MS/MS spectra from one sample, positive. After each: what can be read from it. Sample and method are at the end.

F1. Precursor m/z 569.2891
- 107.0489 (12) <C7H7O+>
- 133.0645 (9) <C9H9O+>
- 135.0800 (100) <C9H11O+>
- 173.0954 (11) <C12H13O+>
- 285.1475 (9) <C18H21O3+>
- 325.1787 (8) <C21H25O3+>
Annotation: [M+H]+ of C36H40O6; a weak lead is CC(C)(c1ccc(O)cc1)c1ccc(OCC(O)COc2ccc(C(C)(C)c3ccc(OCC4CO4)cc3)cc2)cc1 or something close to it. Class: Benzene and substituted derivatives. Retention time: 758 s.
Ranked candidates for C36H40O6 [M+H]+: CC1(C)c2ccc(cc2)OCC(O)COc2ccc(cc2)C(C)(C)c2ccc(cc2)OCC(O)COc2ccc1cc2 30%; CC(C)(c1ccc(O)cc1)c1ccc(OCC(O)COc2ccc(C(C)(C)c3ccc(OCC4CO4)cc3)cc2)cc1 25%; not listed 45%

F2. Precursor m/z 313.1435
- 91.0540 (100) <C7H7+>
- 95.0852 (6) <C7H11+>
- 99.0913 (13)
- 109.1007 (10) <C8H13+>
- 114.0909 (12)
- 123.1164 (8) <C9H15+ (C10H6O4 lost)>
- 149.0227 (50) <C8H5O3+ (C11H16O lost)>
- 149.0591 (37) <C9H9O2+ (C10H12O2 lost)>
- 149.0958 (9) <C10H13O+ (C9H8O3 lost)>
- 181.0831 (7)
Annotation: [M+H]+ of C19H20O4; a weak lead is Benzyl butyl phthalate, CCCCOC(=O)c1ccccc1C(=O)OCc1ccccc1 or something close to it. Class: Benzene and substituted derivatives. Retention time: 766 s.
Ranked candidates for C19H20O4 [M+H]+: Benzyl butyl phthalate, CCCCOC(=O)c1ccccc1C(=O)OCc1ccccc1 43%; not listed 57%

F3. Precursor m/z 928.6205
- 121.0644 (20) <C8H9O+>
- 131.0697 (11) <C6H11O3+>
- 133.0855 (100) <C6H13O3+>
- 147.0800 (18) <C10H11O+>
- 149.0954 (7) <C10H13O+>
- 165.0905 (15) <C10H13O2+>
- 177.1114 (18) <C8H17O4+>
- 233.1889 (59) <C16H25O+>
- 259.2047 (8) <C18H27O+>
- 277.2153 (71) <C18H29O2+>
Annotation: [M+NH4]+ of C46H86O17; a weak lead is CCCCCCCCc1ccc(OCCOCCOCCOCCOCCOCCOCCOCCOCCOCCOCCOCCOCCOCCOCCOCCO)cc1 or something close to it. Retention time: 728 s.
Ranked candidates for C46H86O17 [M+NH4]+: CC(C)(C)CC(C)(C)c1ccc(OCCOCCOCCOCCOCCOCCOCCOCCOCCOCCOCCOCCOCCOCCOCCOCCO)cc1 27%; CCCCCCCCc1ccc(OCCOCCOCCOCCOCCOCCOCCOCCOCCOCCOCCOCCOCCOCCOCCOCCO)cc1 13%; not listed 60%

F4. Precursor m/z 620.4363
- 121.0645 (22) <C8H9O+>
- 133.0856 (100) <C6H13O3+>
- 147.0801 (14) <C10H11O+>
- 165.0905 (30) <C10H13O2+>
- 177.1116 (28) <C8H17O4+>
- 209.1165 (13) <C12H17O3+>
- 233.1893 (45) <C16H25O+>
- 259.2050 (7) <C18H27O+>
- 277.2156 (84) <C18H29O2+>
- 321.2415 (9) <C20H33O3+>
Annotation: [M+NH4]+ of C32H58O10; a weak lead is CCCCCCCCc1ccc(OCCOCCOCCOCCOCCOCCOCCOCCOCCO)cc1 or something close to it. Retention time: 794 s.
Ranked candidates for C32H58O10 [M+NH4]+: Igepal CA, CC(C)(C)CC(C)(C)c1ccc(OCCOCCOCCOCCOCCOCCOCCOCCOCCO)cc1 30%; CCCCCCCCc1ccc(OCCOCCOCCOCCOCCOCCOCCOCCOCCO)cc1 14%; not listed 56%

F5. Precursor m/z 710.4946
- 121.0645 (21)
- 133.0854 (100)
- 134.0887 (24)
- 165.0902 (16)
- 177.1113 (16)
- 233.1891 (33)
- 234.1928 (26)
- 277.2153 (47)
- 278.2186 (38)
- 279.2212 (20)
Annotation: Tentative composition C36H70NO12+. The selected precursor is its M+2 isotope peak. Retention time: 779 s.

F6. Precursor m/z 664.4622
- 121.0646 (20) <C8H9O+>
- 131.0700 (9) <C6H11O3+>
- 133.0856 (100) <C6H13O3+>
- 147.0802 (15) <C10H11O+>
- 165.0906 (24) <C10H13O2+>
- 177.1117 (26) <C8H17O4+>
- 209.1167 (10) <C12H17O3+>
- 233.1894 (46) <C16H25O+>
- 277.2158 (85) <C18H29O2+>
- 321.2418 (8) <C20H33O3+>
Annotation: [M+NH4]+ of C34H62O11; a weak lead is Oxtoxynol-10, CC(C)(C)CC(C)(C)c1ccc(OCCOCCOCCOCCOCCOCCOCCOCCOCCOCCO)cc1 or something close to it. Retention time: 787 s.
Ranked candidates for C34H62O11 [M+NH4]+: Oxtoxynol-10, CC(C)(C)CC(C)(C)c1ccc(OCCOCCOCCOCCOCCOCCOCCOCCOCCOCCO)cc1 32%; CCCCCCCCc1ccc(OCCOCCOCCOCCOCCOCCOCCOCCOCCOCCO)cc1 9%; CCCCCC(C)(C)c1ccc(OCCOCCOCCOCCOCCOCCOCCOCCOCCOCCO)cc1 3%; not listed 56%

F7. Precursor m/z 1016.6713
- 121.0642 (22) <C8H9O+>
- 131.0699 (11) <C6H11O3+>
- 133.0854 (100) <C6H13O3+>
- 147.0798 (20) <C10H11O+>
- 149.0954 (10) <C10H13O+>
- 165.0903 (17) <C10H13O2+>
- 177.1113 (16) <C8H17O4+>
- 233.1885 (71) <C16H25O+>
- 259.2038 (9) <C18H27O+>
- 277.2151 (70) <C18H29O2+>
Annotation: Ion C50H98NO19+, likely [M+NH4]+ of C50H94O19; structure open. Retention time: 731 s.
Ranked candidates for C50H94O19 [M+NH4]+: CC(C)(C)CC(C)(C)c1ccc(OCCOCCOCCOCCOCCOCCOCCOCCOCCOCCOCCOCCOCCOCCOCCOCCOCCOCCO)cc1 16%; CCCCCCCCc1ccc(OCCOCCOCCOCCOCCOCCOCCOCCOCCOCCOCCOCCOCCOCCOCCOCCOCCOCCO)cc1 16%; not listed 68%

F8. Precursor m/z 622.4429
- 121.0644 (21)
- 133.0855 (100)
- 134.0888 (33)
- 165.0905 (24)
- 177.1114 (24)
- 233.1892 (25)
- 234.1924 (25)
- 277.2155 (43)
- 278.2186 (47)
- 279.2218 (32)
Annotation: Ion C32H62NO10+, likely [M+NH4]+ of C32H58O10; structure open. The selected precursor is its M+2 isotope peak. Retention time: 802 s.

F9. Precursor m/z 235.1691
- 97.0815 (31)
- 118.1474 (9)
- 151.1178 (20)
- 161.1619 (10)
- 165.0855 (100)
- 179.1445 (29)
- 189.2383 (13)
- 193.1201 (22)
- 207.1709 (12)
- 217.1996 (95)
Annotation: Tentative composition C15H23O2+. Much of the strong signal is not assigned to this ion. Retention time: 704 s.

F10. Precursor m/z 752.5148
- 121.0644 (19) <C8H9O+>
- 131.0698 (11) <C6H11O3+>
- 133.0855 (100) <C6H13O3+>
- 147.0799 (15) <C10H11O+>
- 165.0903 (20) <C10H13O2+>
- 177.1115 (22) <C8H17O4+>
- 209.1164 (7) <C12H17O3+>
- 233.1890 (51) <C16H25O+>
- 259.2048 (8) <C18H27O+>
- 277.2154 (78) <C18H29O2+>
Annotation: [M+NH4]+ of C38H70O13; a weak lead is CC(C)(C)CC(C)(C)c1ccc(OCCOCCOCCOCCOCCOCCOCCOCCOCCOCCOCCOCCO)cc1 or something close to it. Retention time: 762 s.
Ranked candidates for C38H70O13 [M+NH4]+: CC(C)(C)CC(C)(C)c1ccc(OCCOCCOCCOCCOCCOCCOCCOCCOCCOCCOCCOCCO)cc1 32%; CCCCCCCCc1ccc(OCCOCCOCCOCCOCCOCCOCCOCCOCCOCCOCCOCCO)cc1 17%; not listed 51%

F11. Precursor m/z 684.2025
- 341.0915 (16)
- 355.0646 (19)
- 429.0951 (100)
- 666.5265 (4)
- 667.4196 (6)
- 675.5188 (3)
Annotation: Reads as siloxane background ion. A better scan would help confirm this. Retention time: 716 s.

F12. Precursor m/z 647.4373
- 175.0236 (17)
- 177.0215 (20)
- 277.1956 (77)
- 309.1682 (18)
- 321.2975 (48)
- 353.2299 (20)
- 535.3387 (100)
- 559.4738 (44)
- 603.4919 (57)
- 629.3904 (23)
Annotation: Ion formula C34H63O11+; adduct and structure open. A better scan would help confirm this. Much of the strong signal is not assigned to this ion. Retention time: 799 s.

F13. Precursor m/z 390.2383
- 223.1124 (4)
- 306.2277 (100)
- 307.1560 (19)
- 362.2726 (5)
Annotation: Candidate ion formulas, none certain: C21H32N3O4+ (score 0.09, explains 72%). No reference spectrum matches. Retention time: 787 s.

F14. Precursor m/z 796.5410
- 121.0645 (19) <C8H9O+>
- 131.0699 (11) <C6H11O3+>
- 133.0856 (100) <C6H13O3+>
- 147.0800 (17) <C10H11O+>
- 149.0956 (7) <C10H13O+>
- 165.0904 (19) <C10H13O2+>
- 177.1116 (25) <C8H17O4+>
- 233.1892 (53) <C16H25O+>
- 259.2049 (8) <C18H27O+>
- 277.2156 (78) <C18H29O2+>
Annotation: [M+NH4]+ of C40H74O14; a weak lead is Triton X-100.13, CC(C)(C)CC(C)(C)c1ccc(OCCOCCOCCOCCOCCOCCOCCOCCOCCOCCOCCOCCOCCO)cc1 or something close to it. Retention time: 753 s.
Ranked candidates for C40H74O14 [M+NH4]+: Triton X-100.13, CC(C)(C)CC(C)(C)c1ccc(OCCOCCOCCOCCOCCOCCOCCOCCOCCOCCOCCOCCOCCO)cc1 36%; CCCCCCCCc1ccc(OCCOCCOCCOCCOCCOCCOCCOCCOCCOCCOCCOCCOCCO)cc1 13%; not listed 51%

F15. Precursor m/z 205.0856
- 107.0852 (25) <C8H11+ (C4H2O3 lost)>
- 121.1007 (42) <C9H13+ (C3O3 lost)>
- 135.0800 (43) <C9H11O+ (C3H2O2 lost)>
- 135.1163 (43)
- 149.0588 (76) <C9H9O2+ (C3H4O lost)>
- 149.1319 (45)
- 163.1114 (28)
- 177.0902 (56) <C11H13O2+ (CO lost)>
- 177.1266 (67)
- 205.0865 (100) <C12H13O3+ (precursor)>
Annotation: Tentative composition C12H13O3+. Retention time: 784 s.
Ranked candidates for C12H14O4 [M+H-H2O]+: 4-(4-ethoxyphenyl)-4-oxobutanoic acid, CCOc1ccc(C(=O)CCC(=O)O)cc1 17%; not listed 83%

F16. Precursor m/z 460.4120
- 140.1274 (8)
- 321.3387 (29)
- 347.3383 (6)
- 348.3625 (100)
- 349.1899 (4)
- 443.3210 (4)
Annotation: Candidate ion formulas, none certain: C30H54NO2+ (score 0.37, explains 56%). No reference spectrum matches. Retention time: 758 s.

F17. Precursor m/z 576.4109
- 121.0646 (24) <C8H9O+>
- 133.0857 (100) <C6H13O3+>
- 147.0802 (13) <C10H11O+>
- 165.0907 (38) <C10H13O2+>
- 177.1117 (28) <C8H17O4+>
- 209.1168 (16) <C12H17O3+>
- 233.1895 (41) <C16H25O+>
- 277.2159 (85) <C18H29O2+>
- 321.2419 (10)
- 447.2581 (13) <C22H39O9+ (C8H19N lost)>
Annotation: [M+NH4]+ of C30H54O9; a weak lead is Anapoe-X-114, CC(C)(C)CC(C)(C)c1ccc(OCCOCCOCCOCCOCCOCCOCCOCCO)cc1 or something close to it. Class: Benzene and substituted derivatives. Retention time: 811 s.
Ranked candidates for C30H54O9 [M+NH4]+: Anapoe-X-114, CC(C)(C)CC(C)(C)c1ccc(OCCOCCOCCOCCOCCOCCOCCOCCO)cc1 36%; not listed 64%

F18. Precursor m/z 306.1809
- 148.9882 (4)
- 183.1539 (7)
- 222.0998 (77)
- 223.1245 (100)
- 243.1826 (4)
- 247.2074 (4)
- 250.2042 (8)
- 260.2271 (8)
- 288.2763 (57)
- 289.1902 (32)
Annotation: Tentative composition C16H24N3O3+. A better scan would help confirm this. Retention time: 782 s.

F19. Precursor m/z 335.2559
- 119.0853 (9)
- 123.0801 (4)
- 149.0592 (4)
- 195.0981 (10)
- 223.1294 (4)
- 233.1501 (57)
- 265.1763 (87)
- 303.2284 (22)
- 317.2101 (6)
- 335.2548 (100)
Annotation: Tentative composition C21H35O3+. This spectrum alone may not be enough to confirm it. Much of the strong signal is not assigned to this ion. Retention time: 704 s.

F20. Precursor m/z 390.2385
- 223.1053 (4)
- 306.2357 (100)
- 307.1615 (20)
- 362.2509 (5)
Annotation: Tentative composition C21H32N3O4+. A better scan would help confirm this. Much of the strong signal is not assigned to this ion. Retention time: 719 s.

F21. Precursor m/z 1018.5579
- 101.0595 (12) <C5H9O2+>
- 111.0438 (41) <C6H7O2+>
- 129.0543 (43) <C6H9O3+>
- 147.0647 (8) <C6H11O4+>
- 183.1009 (45) <C10H15O3+>
- 201.1113 (100) <C10H17O4+>
- 255.1582 (24) <C14H23O4+>
- 311.1479 (7) <C16H23O6+>
- 329.1584 (13) <C16H25O7+>
- 401.2159 (24) <C20H33O8+>
Annotation: Ion C50H84NO20+, likely [M+NH4]+ of C50H80O20; structure open. Retention time: 773 s.
Ranked candidates for C50H80O20 [M+NH4]+: O=C1CCCCC(=O)OCCCCOC(=O)CCCCC(=O)OCCCCOC(=O)CCCCC(=O)OCCCCOC(=O)CCCCC(=O)OCCCCOC(=O)CCCCC(=O)OCCCCO1 20%; not listed 80%

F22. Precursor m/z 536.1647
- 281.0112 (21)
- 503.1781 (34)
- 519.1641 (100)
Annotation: Reads as siloxane background ion. A better scan would help confirm this. Retention time: 738 s.

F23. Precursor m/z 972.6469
- 121.0643 (20) <C8H9O+>
- 131.0697 (12) <C6H11O3+>
- 133.0854 (100) <C6H13O3+>
- 147.0798 (19) <C10H11O+>
- 149.0954 (7) <C10H13O+>
- 165.0902 (16) <C10H13O2+>
- 177.1113 (19) <C8H17O4+>
- 233.1889 (64) <C16H25O+>
- 259.2047 (7) <C18H27O+>
- 277.2153 (72) <C18H29O2+>
Annotation: Ion C48H94NO18+, likely [M+NH4]+ of C48H90O18; structure open. Retention time: 726 s.
Ranked candidates for C48H90O18 [M+NH4]+: CC(C)(C)CC(C)(C)c1ccc(OCCOCCOCCOCCOCCOCCOCCOCCOCCOCCOCCOCCOCCOCCOCCOCCOCCO)cc1 20%; CCCCCCCCc1ccc(OCCOCCOCCOCCOCCOCCOCCOCCOCCOCCOCCOCCOCCOCCOCCOCCOCCO)cc1 18%; not listed 62%

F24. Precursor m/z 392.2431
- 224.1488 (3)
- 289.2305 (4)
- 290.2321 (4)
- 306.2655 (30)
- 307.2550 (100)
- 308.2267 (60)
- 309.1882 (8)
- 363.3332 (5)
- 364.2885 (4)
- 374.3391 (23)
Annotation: Tentative composition C22H34NO5+. A better scan would help confirm this. Much of the strong signal is not assigned to this ion. Retention time: 790 s.

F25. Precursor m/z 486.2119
- 102.0914 (11)
- 123.0800 (9) <C8H11O+>
- 123.1171 (9) <C9H15+>
- 149.0227 (67) <C8H5O3+>
- 199.0748 (10) <C13H11O2+>
- 217.0848 (25) <C13H13O3+>
- 235.0956 (39) <C13H15O4+>
- 303.1601 (8) <C18H23O4+ (C8H9NO4 lost)>
- 383.1113 (100) <C21H19O7+ (C5H13NO lost)>
- 469.1840 (93) <C26H29O8+ (NH3 lost)>
Annotation: Ion C26H32NO8+, likely [M+NH4]+ of C26H28O8; structure open. Retention time: 729 s.
Ranked candidates for C26H28O8 [M+NH4]+: CC1(C)COC(=O)c2ccc(cc2)C(=O)OCC(C)(C)COC(=O)c2ccc(cc2)C(=O)OC1 17%; CC1(C)COC(=O)c2cccc(c2)C(=O)OCC(C)(C)COC(=O)c2cccc(c2)C(=O)OC1 17%; CC1(C)COC(=O)c2ccccc2C(=O)OCC(C)(C)COC(=O)c2ccccc2C(=O)OC1 17%; O=C1OCCCCCOC(=O)c2ccc(cc2)C(=O)OCCCCCOC(=O)c2ccc1cc2 4%; not listed 45%

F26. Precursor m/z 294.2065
- 221.1468 (67)
- 277.2009 (100) <C17H27NO2+•>
Annotation: Ion C17H28NO3+, likely [M+H]+ of C17H27NO3; structure open. Retention time: 711 s.

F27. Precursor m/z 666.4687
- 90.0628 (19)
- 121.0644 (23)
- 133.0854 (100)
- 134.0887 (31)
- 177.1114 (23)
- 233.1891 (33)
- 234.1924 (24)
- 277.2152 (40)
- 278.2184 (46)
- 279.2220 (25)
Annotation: Ion C34H66NO11+, likely [M+NH4]+ of C34H62O11; structure open. The selected precursor is its M+2 isotope peak. Retention time: 791 s.

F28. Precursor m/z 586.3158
- 107.0489 (5) <C7H7O+>
- 133.0645 (14) <C9H9O+>
- 135.0800 (100) <C9H11O+>
- 173.0954 (12) <C12H13O+>
- 191.1060 (6) <C12H15O2+>
- 285.1476 (45) <C18H21O3+>
- 325.1788 (48) <C21H25O3+>
- 419.2203 (7) <C27H31O4+ (C9H13NO2 lost)>
- 569.2878 (43) <C36H41O6+ (NH3 lost)>
Annotation: [M+NH4]+ of C36H40O6; a weak lead is CC(C)(c1ccc(O)cc1)c1ccc(OCC(O)COc2ccc(C(C)(C)c3ccc(OCC4CO4)cc3)cc2)cc1 or something close to it. Class: Benzene and substituted derivatives. Retention time: 755 s.
Ranked candidates for C36H40O6 [M+NH4]+: CC(C)(c1ccc(O)cc1)c1ccc(OCC(O)COc2ccc(C(C)(C)c3ccc(OCC4CO4)cc3)cc2)cc1 22%; CC1(C)c2ccc(cc2)OCC(O)COc2ccc(cc2)C(C)(C)c2ccc(cc2)OCC(O)COc2ccc1cc2 22%; not listed 56%

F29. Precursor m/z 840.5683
- 121.0644 (19) <C8H9O+>
- 131.0698 (11) <C6H11O3+>
- 133.0855 (100) <C6H13O3+>
- 147.0799 (17) <C10H11O+>
- 149.0955 (8) <C10H13O+>
- 165.0904 (18) <C10H13O2+>
- 177.1115 (23) <C8H17O4+>
- 233.1890 (58) <C16H25O+>
- 259.2048 (8) <C18H27O+>
- 277.2154 (76) <C18H29O2+>
Annotation: [M+NH4]+ of C42H78O15; a weak lead is Triton X-100.14, CC(C)(C)CC(C)(C)c1ccc(OCCOCCOCCOCCOCCOCCOCCOCCOCCOCCOCCOCCOCCOCCO)cc1 or something close to it. Retention time: 744 s.
Ranked candidates for C42H78O15 [M+NH4]+: Triton X-100.14, CC(C)(C)CC(C)(C)c1ccc(OCCOCCOCCOCCOCCOCCOCCOCCOCCOCCOCCOCCOCCOCCO)cc1 35%; CCCCCCCCc1ccc(OCCOCCOCCOCCOCCOCCOCCOCCOCCOCCOCCOCCOCCOCCO)cc1 15%; not listed 50%

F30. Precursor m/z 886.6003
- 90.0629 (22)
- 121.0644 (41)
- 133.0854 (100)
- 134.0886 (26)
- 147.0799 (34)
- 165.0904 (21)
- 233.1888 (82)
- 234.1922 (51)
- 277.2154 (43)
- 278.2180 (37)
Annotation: Tentative composition C44H86NO16+. The selected precursor is its M+2 isotope peak. Retention time: 750 s.

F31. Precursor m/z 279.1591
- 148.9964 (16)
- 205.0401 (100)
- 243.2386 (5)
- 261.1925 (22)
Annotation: Ion formula C16H23O4+; adduct and structure open. A better scan would help confirm this. Much of the strong signal is not assigned to this ion. Retention time: 777 s.

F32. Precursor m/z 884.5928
- 121.0644 (22) <C8H9O+>
- 131.0699 (13) <C6H11O3+>
- 133.0856 (100) <C6H13O3+>
- 147.0800 (19) <C10H11O+>
- 149.0957 (9) <C10H13O+>
- 165.0905 (18) <C10H13O2+>
- 177.1116 (20) <C8H17O4+>
- 233.1891 (62) <C16H25O+>
- 259.2049 (9) <C18H27O+>
- 277.2155 (76) <C18H29O2+>
Annotation: Ion C44H86NO16+, likely [M+NH4]+ of C44H82O16; structure open. Retention time: 735 s.
Ranked candidates for C44H82O16 [M+NH4]+: CC(C)(C)CC(C)(C)c1ccc(OCCOCCOCCOCCOCCOCCOCCOCCOCCOCCOCCOCCOCCOCCOCCO)cc1 31%; CCCCCCCCc1ccc(OCCOCCOCCOCCOCCOCCOCCOCCOCCOCCOCCOCCOCCOCCOCCO)cc1 12%; not listed 57%

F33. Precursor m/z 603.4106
- 177.0644 (17)
- 265.2141 (15) <C17H29O2+>
- 277.2003 (52) <C14H29O5+>
- 299.1709 (16) <C12H27O8+>
- 309.1940 (15)
- 321.2412 (63) <C20H33O3+>
- 491.3538 (100) <C26H51O8+ (C6H8O2 lost)>
- 515.4665 (40)
- 559.4659 (41)
- 585.4216 (19)
Annotation: Ion C32H59O10+, likely [M+H]+ of C32H58O10; structure open. A better scan would help confirm this. Retention time: 813 s.
Ranked candidates for C32H58O10 [M+H]+: Igepal CA, CC(C)(C)CC(C)(C)c1ccc(OCCOCCOCCOCCOCCOCCOCCOCCOCCO)cc1 26%; CCCCCCCCc1ccc(OCCOCCOCCOCCOCCOCCOCCOCCOCCO)cc1 10%; not listed 64%

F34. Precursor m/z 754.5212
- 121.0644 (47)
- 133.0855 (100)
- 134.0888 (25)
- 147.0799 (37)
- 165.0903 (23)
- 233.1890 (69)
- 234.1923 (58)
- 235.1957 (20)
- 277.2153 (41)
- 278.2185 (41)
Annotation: Tentative composition C38H74NO13+. The selected precursor is its M+2 isotope peak. Retention time: 775 s.

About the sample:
Organism: Homo sapiens
Acquired on: LTQ Orbitrap Velos
Study design: Lipidomics of primary human lung fibroblasts infected with recombinant MERS coronavirus (icMERS-CoV) or mock-infected, sampled over a 0 to 48 h time course. The design aims to capture host lipid responses to infection.
Material: primary lung fibroblasts
Time: 12 h
Method: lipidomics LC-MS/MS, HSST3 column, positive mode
Treatment: icMERS-CoV infection
Data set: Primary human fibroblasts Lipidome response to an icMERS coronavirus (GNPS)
